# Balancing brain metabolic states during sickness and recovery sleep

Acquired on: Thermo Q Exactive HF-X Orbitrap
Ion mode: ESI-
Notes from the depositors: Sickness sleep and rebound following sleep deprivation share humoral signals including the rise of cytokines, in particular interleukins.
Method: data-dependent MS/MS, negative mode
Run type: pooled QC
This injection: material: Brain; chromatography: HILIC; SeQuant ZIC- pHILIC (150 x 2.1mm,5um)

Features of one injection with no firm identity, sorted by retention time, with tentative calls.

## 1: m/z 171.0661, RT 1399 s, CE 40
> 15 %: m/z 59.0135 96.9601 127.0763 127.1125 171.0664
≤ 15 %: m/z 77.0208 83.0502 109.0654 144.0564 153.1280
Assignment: Ion formula C8H11O4-; adduct and structure open. The spectrum may be mixed.

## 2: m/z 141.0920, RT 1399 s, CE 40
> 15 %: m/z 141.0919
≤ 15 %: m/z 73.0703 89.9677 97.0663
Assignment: C8H13O2-; most likely C8H14O2 as [M-H]-. No structure assigned. The spectrum may be mixed.

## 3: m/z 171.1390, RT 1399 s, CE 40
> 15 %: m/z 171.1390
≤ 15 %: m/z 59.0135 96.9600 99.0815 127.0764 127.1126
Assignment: C10H19O2-; most likely C10H20O2 as [M-H]-. No structure assigned. Estimated probability 0.99.
Peaks:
171.1390 C10H19O2- precursor
127.1126 C8H15O- (loss of C2H4O)
127.0764 C7H11O2- (loss of C3H8)
99.0815 C6H11O- (loss of C4H8O)
59.0135 C2H3O2-

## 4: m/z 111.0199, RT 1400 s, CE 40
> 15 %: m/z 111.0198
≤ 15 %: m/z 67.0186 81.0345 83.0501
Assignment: C4H3N2O2-; most likely C4H4N2O2 as [M-H]-. No structure assigned.

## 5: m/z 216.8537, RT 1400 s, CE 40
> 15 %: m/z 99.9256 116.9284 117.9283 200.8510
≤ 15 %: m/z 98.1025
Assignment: Likely inorganic or metal-containing ion. Estimated probability 0.80.

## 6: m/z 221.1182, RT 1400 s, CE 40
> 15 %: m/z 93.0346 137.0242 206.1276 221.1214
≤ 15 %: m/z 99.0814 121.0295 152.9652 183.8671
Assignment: Tentatively Hexyl salicylate, CCCCCCOC(=O)c1ccccc1O or a related isomer (C13H18O3, [M-H]-). Class: Benzene and substituted derivatives. Estimated probability 0.51. The spectrum may be mixed.
Chance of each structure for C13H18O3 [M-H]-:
Hexyl salicylate, CCCCCCOC(=O)c1ccccc1O, p=0.41
other, p=0.59
Peaks:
137.0242 C7H5O3- (loss of C6H12)
121.0295 C7H5O2-
99.0814 C6H11O-
93.0346 C6H5O-

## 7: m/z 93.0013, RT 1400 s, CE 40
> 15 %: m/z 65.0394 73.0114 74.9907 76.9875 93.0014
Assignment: Ion formula probably C2H5O2S-. Another ion of the same compound would help confirm this. The spectrum may be mixed.

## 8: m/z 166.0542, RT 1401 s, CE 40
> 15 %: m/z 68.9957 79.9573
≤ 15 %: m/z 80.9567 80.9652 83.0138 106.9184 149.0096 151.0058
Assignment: Ion formula probably C5H12NO3S-. A better scan would help confirm this. Some main peaks are unassigned, so the spectrum may be mixed.

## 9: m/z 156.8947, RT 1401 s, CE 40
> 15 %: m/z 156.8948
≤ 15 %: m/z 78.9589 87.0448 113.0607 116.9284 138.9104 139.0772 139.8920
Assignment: Likely inorganic or metal-containing ion. Estimated probability 0.80. The spectrum may be mixed.

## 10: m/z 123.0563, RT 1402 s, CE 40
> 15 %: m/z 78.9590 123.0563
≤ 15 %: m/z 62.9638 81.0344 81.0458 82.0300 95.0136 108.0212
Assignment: C6H7N2O-; most likely C6H8N2O as [M-H]-. No structure assigned. The spectrum may be mixed.

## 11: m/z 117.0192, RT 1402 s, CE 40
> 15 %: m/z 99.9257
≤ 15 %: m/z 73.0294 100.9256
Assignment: Ion formula C4H5O4-; adduct and structure open. The spectrum may be mixed.

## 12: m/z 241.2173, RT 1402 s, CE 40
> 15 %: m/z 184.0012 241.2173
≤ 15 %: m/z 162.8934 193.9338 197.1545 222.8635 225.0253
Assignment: C15H29O2-; most likely C15H30O2 as [M-H]-. No structure assigned.

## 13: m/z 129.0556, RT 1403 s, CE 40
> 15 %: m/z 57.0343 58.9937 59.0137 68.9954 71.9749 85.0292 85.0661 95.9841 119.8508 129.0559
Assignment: Ion formula probably C6H9O3-. The spectrum may be mixed.

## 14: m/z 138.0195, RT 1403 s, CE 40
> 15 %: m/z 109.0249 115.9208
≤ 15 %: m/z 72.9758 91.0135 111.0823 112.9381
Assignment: C6H4NO3-; most likely C6H5NO3 as [M-H]-. No structure assigned. Some main peaks are unassigned, so the spectrum may be mixed.

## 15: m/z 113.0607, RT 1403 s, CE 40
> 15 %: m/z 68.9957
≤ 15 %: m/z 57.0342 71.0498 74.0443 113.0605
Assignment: C6H9O2-; most likely C6H10O2 as [M-H]-. No structure assigned. Some main peaks are unassigned, so the spectrum may be mixed. The spectrum may be mixed.

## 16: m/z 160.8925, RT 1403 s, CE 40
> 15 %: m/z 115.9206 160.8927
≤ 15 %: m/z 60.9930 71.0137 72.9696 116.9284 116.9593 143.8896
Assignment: Likely inorganic or metal-containing ion. Estimated probability 0.80. The spectrum may be mixed.

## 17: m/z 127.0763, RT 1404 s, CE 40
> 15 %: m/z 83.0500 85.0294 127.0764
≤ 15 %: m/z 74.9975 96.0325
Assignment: C7H11O2-; most likely C7H12O2 as [M-H]-. No structure assigned. Estimated probability 0.83. The spectrum may be mixed.
Chance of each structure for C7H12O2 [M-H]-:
2-heptenoic acid, CCCCC=CC(=O)O, p=0.18
Cyclohexanecarboxylic acid, O=C(O)C1CCCCC1, p=0.14
4-Heptenoic acid, CCC=CCCC(=O)O, p=0.05
other, p=0.63
Peaks:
127.0764 C7H11O2- precursor
85.0294 C4H5O2- (loss of C3H6)
83.0500 C5H7O- (loss of C2H4O)

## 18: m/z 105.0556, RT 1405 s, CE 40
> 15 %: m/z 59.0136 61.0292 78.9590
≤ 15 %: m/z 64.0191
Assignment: Tentatively Diethylene glycol, OCCOCCO or a related isomer (C4H10O3, [M-H]-). Class: Organooxygen compounds. Estimated probability 0.51.
Chance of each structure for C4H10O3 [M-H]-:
Diethylene glycol, OCCOCCO, p=0.46
other, p=0.54
Peaks:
61.0292 C2H5O2- (loss of C2H4O)
59.0136 C2H3O2- (loss of C2H6O)

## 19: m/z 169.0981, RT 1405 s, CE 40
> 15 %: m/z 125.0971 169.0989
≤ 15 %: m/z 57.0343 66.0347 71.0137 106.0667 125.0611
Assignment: Ion formula C8H13N2O2-; adduct and structure open.

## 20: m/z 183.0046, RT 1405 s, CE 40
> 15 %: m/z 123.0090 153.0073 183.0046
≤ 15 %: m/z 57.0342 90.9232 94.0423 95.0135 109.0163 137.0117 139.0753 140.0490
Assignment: C6H3N2O5-; most likely C6H4N2O5 as [M-H]-. No structure assigned. The spectrum may be mixed.

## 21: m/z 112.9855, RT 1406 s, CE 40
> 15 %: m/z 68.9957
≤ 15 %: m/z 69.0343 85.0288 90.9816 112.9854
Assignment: Tentatively Trifluoroacetic acid, O=C(O)C(F)(F)F or a related isomer (C2HF3O2, [M-H]-). Class: Carboxylic acids and derivatives. Estimated probability 0.52.
Chance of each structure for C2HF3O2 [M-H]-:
Trifluoroacetic acid, O=C(O)C(F)(F)F, p=0.49
other, p=0.51
Peaks:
112.9854 C2F3O2- precursor
68.9957 CF3- (loss of CO2)

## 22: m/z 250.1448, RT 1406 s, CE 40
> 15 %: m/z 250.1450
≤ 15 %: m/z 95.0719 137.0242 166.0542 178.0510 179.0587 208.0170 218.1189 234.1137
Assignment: C14H20NO3-; most likely C14H21NO3 as [M-H]-. No structure assigned. Estimated probability 0.89.
Peaks:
250.1450 C14H20NO3- precursor
234.1137 C13H16NO3- (loss of CH4)
218.1189 C13H16NO2- (loss of CH4O)
179.0587 C9H9NO3-•
178.0510 C9H8NO3- (loss of C5H12)
137.0242 C7H5O3-

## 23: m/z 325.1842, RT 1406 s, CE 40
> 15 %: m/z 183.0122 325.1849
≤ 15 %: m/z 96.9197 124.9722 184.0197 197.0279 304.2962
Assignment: Tentatively 4-dodecan-6-ylbenzenesulfonic acid, CCCCCCC(CCCCC)c1ccc(S(=O)(=O)O)cc1 or a related isomer (C18H30O3S, [M-H]-). Class: Benzene and substituted derivatives. Estimated probability 0.52.
Chance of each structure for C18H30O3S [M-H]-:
4-dodecan-3-ylbenzenesulfonic acid, CCCCCCCCCC(CC)c1ccc(S(=O)(=O)O)cc1, p=0.30
4-dodecan-2-ylbenzenesulfonic acid, CCCCCCCCCCC(C)c1ccc(S(=O)(=O)O)cc1, p=0.09
4-dodecan-6-ylbenzenesulfonic acid, CCCCCCC(CCCCC)c1ccc(S(=O)(=O)O)cc1, p=0.03
4-(4,6,8-trimethylnonan-3-yl)benzenesulfonic acid, CCC(c1ccc(S(=O)(=O)O)cc1)C(C)CC(C)CC(C)C, p=0.03
other, p=0.55
Peaks:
325.1849 C18H29O3S- precursor
197.0279 C9H9O3S-
184.0197 C8H8O3S-•
183.0122 C8H7O3S-

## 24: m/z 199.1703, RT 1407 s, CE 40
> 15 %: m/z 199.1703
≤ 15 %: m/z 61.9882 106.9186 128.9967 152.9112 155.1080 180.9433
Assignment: Ion formula C12H23O2-; adduct and structure open.

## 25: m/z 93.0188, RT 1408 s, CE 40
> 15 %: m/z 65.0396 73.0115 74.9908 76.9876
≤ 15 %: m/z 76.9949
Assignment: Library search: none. No formula scored well. Neutral losses: HF to 73.0115. The spectrum may be mixed.

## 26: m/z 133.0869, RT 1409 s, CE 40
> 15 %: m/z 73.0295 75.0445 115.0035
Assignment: C6H13O3-; most likely C6H14O3 as [M-H]-. No structure assigned. Estimated probability 0.73.
Peaks:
75.0445 C3H7O2- (loss of C3H6O)
73.0295 C3H5O2- (loss of C3H8O)

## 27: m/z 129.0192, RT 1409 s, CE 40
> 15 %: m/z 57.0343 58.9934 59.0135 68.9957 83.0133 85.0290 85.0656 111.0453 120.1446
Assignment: Ion formula C5H5O4-; adduct and structure open. The spectrum may be mixed.

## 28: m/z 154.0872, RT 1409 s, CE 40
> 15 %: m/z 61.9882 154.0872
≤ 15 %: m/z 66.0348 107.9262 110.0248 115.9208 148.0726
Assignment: Ion formula probably C8H12NO2-.

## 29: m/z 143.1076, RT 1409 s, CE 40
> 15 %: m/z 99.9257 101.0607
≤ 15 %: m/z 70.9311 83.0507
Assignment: C8H15O2-; most likely C8H16O2 as [M-H]-. No structure assigned. Some main peaks are unassigned, so the spectrum may be mixed.
